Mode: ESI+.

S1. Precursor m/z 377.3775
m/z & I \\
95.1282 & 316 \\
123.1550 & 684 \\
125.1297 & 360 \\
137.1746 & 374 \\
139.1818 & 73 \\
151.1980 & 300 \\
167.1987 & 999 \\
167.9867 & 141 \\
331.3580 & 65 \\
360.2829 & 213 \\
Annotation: Best ion formula, uncertain: C26H49O+. A better scan would help confirm this. Much of the strong signal is not assigned to this ion. Eluted at 47.5 min.

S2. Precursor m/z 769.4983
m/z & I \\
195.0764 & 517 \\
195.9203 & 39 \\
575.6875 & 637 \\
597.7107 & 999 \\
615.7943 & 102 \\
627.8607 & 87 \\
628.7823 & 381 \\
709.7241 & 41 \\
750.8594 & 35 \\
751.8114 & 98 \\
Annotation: Best ion formula, uncertain: C40H75NaO10P+. This ion alone may not settle the call. Much of the strong signal is not assigned to this ion. Eluted at 47.5 min.

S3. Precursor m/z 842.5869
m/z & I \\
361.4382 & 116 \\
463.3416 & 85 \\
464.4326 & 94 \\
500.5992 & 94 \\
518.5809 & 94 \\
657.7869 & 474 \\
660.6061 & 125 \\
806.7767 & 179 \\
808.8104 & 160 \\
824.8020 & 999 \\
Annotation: Best ion formula, uncertain: C46H85NO10P+. A better scan would help confirm this. Much of the strong signal is not assigned to this ion. Eluted at 47.5 min.

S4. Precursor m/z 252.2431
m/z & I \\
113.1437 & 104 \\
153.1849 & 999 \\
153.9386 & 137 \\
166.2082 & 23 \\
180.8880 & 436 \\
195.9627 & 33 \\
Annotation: Composition C15H30N3+; not identified further. A better scan would help confirm this. Much of the strong signal is not assigned to this ion. Eluted at 47.7 min.

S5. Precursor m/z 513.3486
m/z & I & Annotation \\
401.2240 & 143 & C24H34O3P+ \\
457.2864 & 999 & C28H42O3P+ \\
513.3487 & 267 & C32H50O3P+ (precursor) \\
Annotation: Best ion formula, uncertain: C32H50O3P+. Estimated probability 0.72. Eluted at 47.9 min.
Possible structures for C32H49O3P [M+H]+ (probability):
CC(C)COp1oc2c(C(C)(C)C)cc(C(C)(C)C)cc2c2cc(C(C)(C)C)cc(C(C)(C)C)c2o1 (0.12)
CCCCOp1oc2c(C(C)(C)C)cc(C(C)(C)C)cc2c2cc(C(C)(C)C)cc(C(C)(C)C)c2o1 (in silico) (0.08)
CC(C)COp1oc2c(CC(C)C)cc(CC(C)C)cc2c2cc(CC(C)C)cc(CC(C)C)c2o1 (0.04)
not listed (0.76)

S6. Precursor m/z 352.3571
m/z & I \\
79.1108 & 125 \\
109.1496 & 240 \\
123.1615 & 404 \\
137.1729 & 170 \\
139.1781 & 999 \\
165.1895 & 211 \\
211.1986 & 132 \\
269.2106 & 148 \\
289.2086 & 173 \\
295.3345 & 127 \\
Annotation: Best ion formula, uncertain: C23H46NO+. A better scan would help confirm this. Much of the strong signal is not assigned to this ion. Eluted at 47.9 min.

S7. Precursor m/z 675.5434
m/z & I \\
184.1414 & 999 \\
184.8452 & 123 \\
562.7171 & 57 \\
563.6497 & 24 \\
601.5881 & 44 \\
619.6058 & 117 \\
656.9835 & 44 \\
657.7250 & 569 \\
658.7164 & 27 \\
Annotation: Composition C37H76N2O6P+; not identified further. A better scan would help confirm this. Much of the strong signal is not assigned to this ion. Eluted at 47.9 min.

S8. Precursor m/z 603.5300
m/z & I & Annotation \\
93.0699 & 215 & C7H9+ \\
95.0856 & 999 & C7H11+ \\
96.0890 & 266 &  \\
97.1013 & 349 & C7H13+ \\
107.0855 & 168 & C8H11+ \\
109.1012 & 482 & C8H13+ \\
121.1012 & 361 & C9H13+ \\
123.1168 & 208 & C9H15+ \\
135.1167 & 314 & C10H15+ \\
603.5331 & 681 & C39H71O4+ (precursor) \\
Annotation: Ion C39H71O4+, likely [M+H-H2O]+ of C39H72O5; structure open. Estimated probability 0.86. Eluted at 47.9 min.

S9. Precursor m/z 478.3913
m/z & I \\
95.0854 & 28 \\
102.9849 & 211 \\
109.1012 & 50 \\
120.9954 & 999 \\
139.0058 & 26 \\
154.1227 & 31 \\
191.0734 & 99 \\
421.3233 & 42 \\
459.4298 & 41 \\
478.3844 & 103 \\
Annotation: Ranked ion formulas (unconfirmed): C26H56NO4S+ (score 0.17, explains 92%). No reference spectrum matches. Eluted at 48.0 min.

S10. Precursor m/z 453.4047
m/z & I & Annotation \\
151.1680 & 53 &  \\
169.1692 & 999 & C10H21N2+ \\
340.4115 & 262 &  \\
Annotation: Ion C27H53N2O3+, likely [M+H]+ of C27H52N2O3; structure open. A better scan would help confirm this. Estimated probability 0.74. Eluted at 48.1 min.

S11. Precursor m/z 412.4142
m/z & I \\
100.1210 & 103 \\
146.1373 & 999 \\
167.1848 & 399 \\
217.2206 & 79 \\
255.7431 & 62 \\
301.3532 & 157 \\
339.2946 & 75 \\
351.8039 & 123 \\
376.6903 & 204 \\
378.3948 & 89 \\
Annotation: Best ion formula, uncertain: C26H54NO2+. Much of the strong signal is not assigned to this ion. Eluted at 48.1 min.

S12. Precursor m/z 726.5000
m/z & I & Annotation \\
95.0855 & 37 &  \\
146.9815 & 999 & C2H5NaO4P+ \\
184.0730 & 209 &  \\
237.2210 & 31 &  \\
413.2055 & 29 &  \\
439.2224 & 38 &  \\
521.4557 & 476 &  \\
543.4373 & 477 &  \\
667.4293 & 93 & C35H65NaO8P+ \\
726.5021 & 31 & C38H74NNaO8P+ (precursor) \\
Annotation: Ion C38H74NNaO8P+, likely [M+Na]+ of C38H74NO8P; structure open. Class: Glycerophospholipids. Estimated probability 0.87. Eluted at 48.2 min.

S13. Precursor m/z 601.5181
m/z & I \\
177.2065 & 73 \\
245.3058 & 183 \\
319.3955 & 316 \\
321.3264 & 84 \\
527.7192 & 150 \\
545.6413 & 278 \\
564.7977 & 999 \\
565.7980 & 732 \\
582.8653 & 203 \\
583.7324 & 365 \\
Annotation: Best ion formula, uncertain: C39H69O4+. A better scan would help confirm this. Eluted at 48.3 min.

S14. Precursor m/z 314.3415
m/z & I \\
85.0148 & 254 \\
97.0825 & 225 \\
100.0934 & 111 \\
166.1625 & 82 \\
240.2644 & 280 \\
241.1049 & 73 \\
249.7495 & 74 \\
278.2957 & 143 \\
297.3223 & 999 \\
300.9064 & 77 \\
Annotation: Best ion formula, uncertain: C20H44NO+. A better scan would help confirm this. Much of the strong signal is not assigned to this ion. Eluted at 48.3 min.

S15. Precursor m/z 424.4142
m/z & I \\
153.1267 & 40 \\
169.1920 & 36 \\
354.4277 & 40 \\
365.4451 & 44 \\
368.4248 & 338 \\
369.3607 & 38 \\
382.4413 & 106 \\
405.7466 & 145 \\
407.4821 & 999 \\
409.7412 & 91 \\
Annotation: Best ion formula, uncertain: C27H54NO2+. A better scan would help confirm this. Much of the strong signal is not assigned to this ion. Eluted at 48.3 min.

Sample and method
Species: Homo sapiens
MS platform: LTQ Orbitrap Velos
Run details: material: primary human airway epithelial cells; method: lipidomics LC-MS/MS positive mode, HSS T3 column, LTQ Orbitrap Velos; time: 36 h; treatment: icMERS-CoV infection
Dataset: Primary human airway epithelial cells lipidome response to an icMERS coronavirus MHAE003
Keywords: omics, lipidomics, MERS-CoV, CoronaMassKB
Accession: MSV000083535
